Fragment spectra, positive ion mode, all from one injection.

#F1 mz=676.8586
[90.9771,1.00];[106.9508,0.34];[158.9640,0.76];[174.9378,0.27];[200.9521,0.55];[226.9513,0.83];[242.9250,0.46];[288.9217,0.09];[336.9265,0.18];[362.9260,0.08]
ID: Likely inorganic or metal-containing ion. Estimated probability 0.80. Observed at 0.6 min.

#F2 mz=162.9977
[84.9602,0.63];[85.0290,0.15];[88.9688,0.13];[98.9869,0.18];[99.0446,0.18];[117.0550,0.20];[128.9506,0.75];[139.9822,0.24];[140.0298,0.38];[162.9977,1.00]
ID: Unassigned. Observed at 0.9 min.

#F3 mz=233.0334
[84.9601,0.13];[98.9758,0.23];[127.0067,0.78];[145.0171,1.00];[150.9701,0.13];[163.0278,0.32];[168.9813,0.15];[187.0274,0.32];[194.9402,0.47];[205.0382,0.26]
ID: Losses from the precursor: CO to 205.0382, CH2O2 to 187.0274. Observed at 1.0 min.

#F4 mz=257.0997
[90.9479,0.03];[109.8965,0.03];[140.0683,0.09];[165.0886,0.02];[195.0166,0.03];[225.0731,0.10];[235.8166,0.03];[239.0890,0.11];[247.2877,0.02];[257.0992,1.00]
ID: Tentative composition C10H18NaO6+. Observed at 1.0 min.

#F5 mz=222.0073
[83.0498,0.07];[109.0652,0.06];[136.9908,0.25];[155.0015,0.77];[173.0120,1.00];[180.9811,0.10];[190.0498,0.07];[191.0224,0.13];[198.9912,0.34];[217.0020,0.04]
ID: Fragments with one fitting formula: 83.0498 C5H7O+. Observed at 1.2 min.

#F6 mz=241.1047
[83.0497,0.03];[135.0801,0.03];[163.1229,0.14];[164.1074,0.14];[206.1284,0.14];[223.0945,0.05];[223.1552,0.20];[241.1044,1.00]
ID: Losses from the precursor: H2O to 223.0945. Fragments with one fitting formula: 83.0497 C5H7O+. Observed at 1.5 min.

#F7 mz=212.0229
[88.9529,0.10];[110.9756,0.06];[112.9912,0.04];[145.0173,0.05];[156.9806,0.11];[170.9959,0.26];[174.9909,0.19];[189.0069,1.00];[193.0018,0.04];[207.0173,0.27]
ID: Likely metal adduct ion. Estimated probability 0.71. Observed at 1.6 min.

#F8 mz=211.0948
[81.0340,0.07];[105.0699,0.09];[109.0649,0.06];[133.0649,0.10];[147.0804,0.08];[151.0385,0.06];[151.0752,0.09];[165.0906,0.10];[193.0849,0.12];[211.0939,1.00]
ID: Losses from the precursor: H2O to 193.0849, CH2O2 to 165.0906, C2H4O2 to 151.0752, CH2O2 + H2O to 147.0804. Fragments with one fitting formula: 105.0699 C8H9+. Observed at 2.6 min.

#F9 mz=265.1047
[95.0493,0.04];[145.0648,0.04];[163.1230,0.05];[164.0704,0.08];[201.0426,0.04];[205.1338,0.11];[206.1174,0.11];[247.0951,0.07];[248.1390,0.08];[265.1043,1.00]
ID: Losses from the precursor: H2O to 247.0951. Observed at 2.9 min.

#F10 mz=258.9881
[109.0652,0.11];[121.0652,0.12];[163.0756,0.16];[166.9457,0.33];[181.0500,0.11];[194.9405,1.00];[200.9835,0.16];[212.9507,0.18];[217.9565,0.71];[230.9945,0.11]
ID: Losses from the precursor: CO to 230.9945. Observed at 3.0 min.

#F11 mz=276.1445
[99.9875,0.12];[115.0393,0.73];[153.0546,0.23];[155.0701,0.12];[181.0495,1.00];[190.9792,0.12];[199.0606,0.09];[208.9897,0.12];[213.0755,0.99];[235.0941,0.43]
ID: Fragments with one fitting formula: 115.0393 C5H7O3+. Observed at 3.3 min.

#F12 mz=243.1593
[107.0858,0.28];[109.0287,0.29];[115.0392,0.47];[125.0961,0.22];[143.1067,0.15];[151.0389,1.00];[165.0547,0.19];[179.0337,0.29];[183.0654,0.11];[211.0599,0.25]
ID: Tentative composition C13H23O4+. Another ion of the same compound would help confirm this. Some main peaks are unassigned, so the spectrum may be mixed. Observed at 3.4 min.

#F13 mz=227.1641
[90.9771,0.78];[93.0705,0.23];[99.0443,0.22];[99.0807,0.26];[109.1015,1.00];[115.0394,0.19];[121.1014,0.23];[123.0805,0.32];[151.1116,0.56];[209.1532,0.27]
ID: Likely formula C13H22O3 ([M+H]+, ion C13H23O3+). Estimated probability 0.89. Observed at 3.5 min.
Peak formulas, by exact mass: 209.1532 C13H21O2+ (H2O lost); 151.1116 C10H15O+ (C3H8O2 lost); 123.0805 C8H11O+; 121.1014 C9H13+; 115.0394 C5H7O3+; 109.1015 C8H13+; 99.0807 C6H11O+; 99.0443 C5H7O2+; 93.0705 C7H9+

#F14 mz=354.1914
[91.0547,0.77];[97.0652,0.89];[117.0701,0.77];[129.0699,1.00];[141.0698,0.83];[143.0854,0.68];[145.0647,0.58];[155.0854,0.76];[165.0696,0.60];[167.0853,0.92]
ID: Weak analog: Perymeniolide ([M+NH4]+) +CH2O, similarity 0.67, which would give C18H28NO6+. Candidate ion formulas, none certain: C18H28NO6+ (score 0.81, explains 100%). If C18H28NO6+: peaks explained: 167.0853 C13H11+, 165.0696 C13H9+, 155.0854 C12H11+, 145.0647 C10H9O+, 143.0854 C11H11+, 141.0698 C11H9+, 129.0699 C10H9+, 117.0701 C9H9+, 97.0652 C6H9O+, 91.0547 C7H7+. Observed at 3.6 min.

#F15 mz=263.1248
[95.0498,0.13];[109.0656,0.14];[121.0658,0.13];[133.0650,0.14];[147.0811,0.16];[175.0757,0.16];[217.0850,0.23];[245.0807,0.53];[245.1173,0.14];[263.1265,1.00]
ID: Likely formula C13H20O4 ([M+Na]+, ion C13H20NaO4+). Another ion of the same compound would help confirm this. Estimated probability 0.85. Observed at 3.7 min.
Peak formulas, by exact mass: 263.1265 precursor; 217.0850 C11H14NaO3+ (C2H6O lost); 175.0757 C11H11O2+ (C2H9NaO2 lost); 147.0811 C10H11O+; 133.0650 C9H9O+; 121.0658 C8H9O+; 109.0656 C7H9O+; 95.0498 C6H7O+

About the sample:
Species: Stachytarpheta cayennensis
MS platform: Q Exactive
Extract: methanol-water (4:1)
Latitude and longitude as deposited: 21.64 N, 158.07 W
Method: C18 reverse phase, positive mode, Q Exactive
Material: plant
Project: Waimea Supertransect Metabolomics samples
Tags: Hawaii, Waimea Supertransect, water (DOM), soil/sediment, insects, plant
